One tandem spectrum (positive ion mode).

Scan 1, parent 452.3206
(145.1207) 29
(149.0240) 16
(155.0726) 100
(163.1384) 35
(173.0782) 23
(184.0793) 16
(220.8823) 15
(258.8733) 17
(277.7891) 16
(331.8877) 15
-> Best ion formula, uncertain: C22H46NO8+. Much of the strong signal is not assigned to this ion. Retention 8.3 min.

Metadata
Study design: Pseudomonas psychrophila JB418 was grown on 10% cheese curd agar and extracted with acetonitrile for LC-MS/MS. Individual biological replicates, a pooled replicate, medium controls and solvent blanks were analysed.
Sample metadata: extract: acetonitrile; run type: medium control; method: Bruker compact qTOF, 90% methanol; medium: 10% cheese curd agar
Study: 20200311 Pseudomonas psychrophila sp JB418 MS2
Tags: Pseudomonas psychrophila
